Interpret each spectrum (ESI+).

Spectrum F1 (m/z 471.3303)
intense | 89.0598 121.0650 [C8H9O+] 133.0861 226.2169 233.1901 [C16H25O+] 277.2167 [C18H29O2+]
moderate | 57.0698 [C4H9+] 86.0962 87.0440 [C4H7O2+] 90.0632 147.0811 [C10H11O+] 165.0910 [C10H13O2+] 209.1180 [C12H17O3+] 227.2203 234.1942 278.2208
faint | 71.0856 93.0698 105.0460 119.0494 122.0687 134.0887 149.0963 166.0943 177.1127 177.1273 227.1281 228.2218 229.0498 235.1971 259.2071 315.1800 359.2066 387.1504 450.4445 468.4522
ID: [M+H]+ of C26H46O7; best candidate, uncertain: CC(C)(C)CC(C)(C)c1ccc(OCCOCCOCCOCCOCCOCCO)cc1. tR 1441 s.
Possible structures for C26H46O7 [M+H]+ (probability): CC(C)(C)CC(C)(C)c1ccc(OCCOCCOCCOCCOCCOCCO)cc1 0.54; CCCCCCCCc1ccc(OCCOCCOCCOCCOCCOCCO)cc1 0.09; not listed 0.37

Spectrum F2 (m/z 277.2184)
intense | 77.0058 [C2H5OS+] 235.1729 [C12H27O2S+ (loss of C3H6)]
moderate | 57.0700 [C4H9+] 71.0856 [C5H11+] 85.1013 [C6H13+] 236.1762
faint | 58.9944 62.9898 72.0890 78.0084 79.0012 83.0858 86.1045 93.0704 95.0162 97.1015 111.0811 161.0957 167.9935 189.1303 190.0364 204.1100 237.1690
ID: Ion C15H33O2S+, likely [M+H]+ of C15H32O2S; structure open. Likely class: Organooxygen compounds. tR 1475 s.
Possible structures for C15H32O2S [M+H]+ (probability): 1-propan-2-ylsulfonyldodecane, CCCCCCCCCCCCS(=O)(=O)C(C)C 0.10; CCCCCCCCCCS(=O)CCOC(C)C (in silico) 0.04; not listed 0.86

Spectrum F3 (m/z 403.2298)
intense | 185.0611 [C7H14NaO2S+] 267.1758 [C14H28NaOS+]
moderate | 158.0372 159.0451 186.0643 235.0442 [C7H16NaO3S2+] 268.1793
faint | 71.0853 89.0592 95.0856 160.0487 187.0581 227.2016 233.0708 240.1515 251.0813 254.2509 269.1724 277.0964 317.1568 401.1033 401.2856 403.2297 [C19H40NaO3S2+ precursor]
ID: Tentative composition C19H40NaO3S2+. tR 1438 s.

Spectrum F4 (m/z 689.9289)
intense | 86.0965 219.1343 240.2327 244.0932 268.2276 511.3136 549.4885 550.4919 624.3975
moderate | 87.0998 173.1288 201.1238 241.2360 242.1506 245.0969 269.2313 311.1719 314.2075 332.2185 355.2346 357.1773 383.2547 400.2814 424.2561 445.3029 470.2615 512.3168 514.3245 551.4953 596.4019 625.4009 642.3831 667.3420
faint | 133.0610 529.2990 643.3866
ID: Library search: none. No confident formula. Fragments with one fitting formula: 173.1288 C8H17N2O2+, 86.0965 C5H12N+. Often a marker: 86.0965 (leucine or isoleucine immonium); isomers are possible. tR 1628 s.

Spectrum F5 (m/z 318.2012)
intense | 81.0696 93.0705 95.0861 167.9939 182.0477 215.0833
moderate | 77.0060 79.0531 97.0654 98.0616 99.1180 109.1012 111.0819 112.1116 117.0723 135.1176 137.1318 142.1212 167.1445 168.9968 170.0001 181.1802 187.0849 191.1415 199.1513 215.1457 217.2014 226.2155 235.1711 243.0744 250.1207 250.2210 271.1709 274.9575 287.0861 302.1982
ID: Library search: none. No confident formula. Fragments with one fitting formula: 135.1176 C10H15+, 112.1116 C7H14N+, 109.1012 C8H13+, 97.0654 C6H9O+, 95.0861 C7H11+, 93.0705 C7H9+, 81.0696 C6H9+. tR 1468 s.

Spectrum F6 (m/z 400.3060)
intense | 136.0618 [C5H6N5+] 332.2448 [C18H30N5O+ (loss of C5H8)]
moderate | 148.0620 [C6H6N5+] 204.1246 [C10H14N5+] 311.2941 333.2482 344.2455 [C19H30N5O+ (loss of C4H8)] 400.3068 [C23H38N5O+ precursor]
faint | 69.0696 71.0858 83.0849 89.0599 98.9839 101.0961 127.1122 137.0652 143.0093 149.0660 197.1909 199.0734 205.1279 233.0464 312.3013 334.2534 340.3580 345.2485 398.4352
ID: Tentative composition C23H38N5O+. tR 1467 s.

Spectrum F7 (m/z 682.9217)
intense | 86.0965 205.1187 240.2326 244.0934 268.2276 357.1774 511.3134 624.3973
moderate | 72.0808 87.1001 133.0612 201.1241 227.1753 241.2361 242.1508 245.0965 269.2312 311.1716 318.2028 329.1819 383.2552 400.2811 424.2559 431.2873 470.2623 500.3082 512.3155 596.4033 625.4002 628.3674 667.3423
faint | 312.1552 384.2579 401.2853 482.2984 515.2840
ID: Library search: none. No confident formula. Fragments with one fitting formula: 86.0965 C5H12N+, 72.0808 C4H10N+. Often a marker: 86.0965 (leucine or isoleucine immonium); isomers are possible. tR 1572 s.

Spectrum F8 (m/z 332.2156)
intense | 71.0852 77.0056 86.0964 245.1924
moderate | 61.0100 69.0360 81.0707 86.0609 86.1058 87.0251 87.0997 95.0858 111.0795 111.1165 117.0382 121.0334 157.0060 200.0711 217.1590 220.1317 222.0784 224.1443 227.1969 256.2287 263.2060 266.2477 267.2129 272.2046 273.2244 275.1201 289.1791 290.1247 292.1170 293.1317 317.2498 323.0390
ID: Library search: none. No confident formula. Fragments with one fitting formula: 111.1165 C8H15+, 95.0858 C7H11+, 86.0964 C5H12N+, 86.0609 C4H8NO+, 81.0707 C6H9+, 71.0852 C5H11+. Often a marker: 86.0964 (leucine or isoleucine immonium); isomers are possible. tR 1535 s.

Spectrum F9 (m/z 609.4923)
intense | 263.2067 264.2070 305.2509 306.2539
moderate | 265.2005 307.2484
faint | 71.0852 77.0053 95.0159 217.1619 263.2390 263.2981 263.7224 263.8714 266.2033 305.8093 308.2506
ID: Tentative composition C34H73O4S2+. Another ion of the same compound would help confirm this. tR 1685 s.

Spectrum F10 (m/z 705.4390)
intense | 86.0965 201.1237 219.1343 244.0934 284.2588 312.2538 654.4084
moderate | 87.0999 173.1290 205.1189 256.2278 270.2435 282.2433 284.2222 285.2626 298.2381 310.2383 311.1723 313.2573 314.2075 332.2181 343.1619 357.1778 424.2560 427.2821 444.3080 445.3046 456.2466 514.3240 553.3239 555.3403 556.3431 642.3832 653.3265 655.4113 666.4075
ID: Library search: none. No confident formula. Fragments with one fitting formula: 173.1290 C8H17N2O2+, 86.0965 C5H12N+. Often a marker: 86.0965 (leucine or isoleucine immonium); isomers are possible. tR 1579 s.

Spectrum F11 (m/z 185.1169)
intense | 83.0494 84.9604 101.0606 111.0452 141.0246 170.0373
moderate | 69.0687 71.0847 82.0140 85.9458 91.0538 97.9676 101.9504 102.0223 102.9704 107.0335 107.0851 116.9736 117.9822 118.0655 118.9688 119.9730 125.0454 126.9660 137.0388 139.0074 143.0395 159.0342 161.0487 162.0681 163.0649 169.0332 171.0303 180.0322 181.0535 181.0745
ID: Composition C10H17O3+; not identified further. Much of the strong signal is not assigned to this ion. tR 1503 s.

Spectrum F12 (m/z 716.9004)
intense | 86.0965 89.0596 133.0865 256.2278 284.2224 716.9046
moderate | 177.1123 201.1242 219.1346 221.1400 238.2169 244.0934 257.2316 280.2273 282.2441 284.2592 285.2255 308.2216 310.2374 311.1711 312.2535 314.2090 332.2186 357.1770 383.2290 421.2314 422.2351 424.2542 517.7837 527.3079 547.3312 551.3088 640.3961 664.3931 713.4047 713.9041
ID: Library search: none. No confident formula. Fragments with one fitting formula: 133.0865 C6H13O3+, 89.0596 C4H9O2+, 86.0965 C5H12N+. Often a marker: 133.0865 (polyethylene glycol unit), 89.0596 (polyethylene glycol unit), 86.0965 (leucine or isoleucine immonium); isomers are possible. tR 1464 s.

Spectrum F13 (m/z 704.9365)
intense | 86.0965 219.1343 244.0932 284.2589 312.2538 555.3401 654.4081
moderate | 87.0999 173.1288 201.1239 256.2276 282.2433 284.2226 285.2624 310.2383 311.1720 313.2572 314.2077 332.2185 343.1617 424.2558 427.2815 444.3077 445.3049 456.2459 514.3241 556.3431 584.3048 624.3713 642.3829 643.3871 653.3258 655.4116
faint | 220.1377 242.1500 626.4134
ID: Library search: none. No confident formula. Fragments with one fitting formula: 173.1288 C8H17N2O2+, 86.0965 C5H12N+. Often a marker: 86.0965 (leucine or isoleucine immonium); isomers are possible. tR 1580 s.

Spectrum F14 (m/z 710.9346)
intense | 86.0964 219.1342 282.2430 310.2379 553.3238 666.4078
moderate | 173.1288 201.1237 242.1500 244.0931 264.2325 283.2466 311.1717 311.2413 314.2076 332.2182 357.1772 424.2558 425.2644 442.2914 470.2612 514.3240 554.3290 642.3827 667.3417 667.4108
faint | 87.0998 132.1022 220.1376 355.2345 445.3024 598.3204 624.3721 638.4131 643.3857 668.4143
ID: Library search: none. No confident formula. Fragments with one fitting formula: 173.1288 C8H17N2O2+, 86.0964 C5H12N+. Often a marker: 86.0964 (leucine or isoleucine immonium); isomers are possible. tR 1620 s.

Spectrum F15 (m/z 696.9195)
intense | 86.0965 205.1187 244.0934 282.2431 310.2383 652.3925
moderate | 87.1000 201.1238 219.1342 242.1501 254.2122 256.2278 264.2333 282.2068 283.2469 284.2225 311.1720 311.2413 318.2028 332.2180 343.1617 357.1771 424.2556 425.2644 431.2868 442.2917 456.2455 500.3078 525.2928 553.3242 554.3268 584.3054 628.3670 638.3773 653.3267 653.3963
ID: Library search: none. No confident formula. Fragments with one fitting formula: 86.0965 C5H12N+. Often a marker: 86.0965 (leucine or isoleucine immonium); isomers are possible. tR 1495 s.

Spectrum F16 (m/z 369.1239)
intense | 203.0716 369.1254 [C21H22O4P+ precursor]
moderate | 91.0543 [C7H7+] 165.0702 [C13H9+] 166.0778 [C13H10+•] 181.1014 [C14H13+] 243.0573 256.1249 [C20H16+•] 261.0680 [C14H14O3P+] 279.0785 [C14H16O4P+ (loss of C7H6)]
faint | 107.0494 [C7H7O+] 109.0648 119.0605 153.0703 [C12H9+] 167.0814 178.0783 179.0857 [C14H11+] 180.0916 182.1053 189.0312 [C7H10O4P+] 196.0885 197.0960 [C14H13O+] 199.1120 [C14H15O+] 202.0638 204.0746 241.1017 [C19H13+] 244.0607 255.1174 [C20H15+] 257.1285 262.0715 271.1482 [C21H19+ (loss of H3PO4)] 277.0626 280.0822 333.1045 351.1149 [C21H20O3P+ (loss of H2O)]
ID: Ion C21H22O4P+, likely [M+H]+ of C21H21O4P; structure open. Likely class: Organic phosphoric acids and derivatives. tR 1620 s.
Possible structures for C21H21O4P [M+H]+ (probability): Tris(4-methylphenyl) phosphate, Cc1ccc(OP(=O)(Oc2ccc(C)cc2)Oc2ccc(C)cc2)cc1 0.16; Tri-o-tolyl phosphate, Cc1ccccc1OP(=O)(Oc1ccccc1C)Oc1ccccc1C 0.15; Tri-m-Tolyl Phosphate, Cc1cccc(OP(=O)(Oc2cccc(C)c2)Oc2cccc(C)c2)c1 0.12; not listed 0.57

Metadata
Sample origin: Pseudomonas fluorescens
MS platform: maXis
Preparation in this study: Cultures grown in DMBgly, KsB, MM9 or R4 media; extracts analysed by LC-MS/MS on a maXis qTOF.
Study design: Paired omics dataset of Pseudomonas, Streptomyces and Nocardia strains grown in different media, with medium controls and blanks. Metabolites were profiled by LC-MS for molecular networking.
Sample: medium: DMBgly; strain: Pf0-1 LK194 Gac+
Dataset: Dataset Creation from GNPS Molcular Networking - Pseudomonas, streptomycetes, and Nocardia spp.
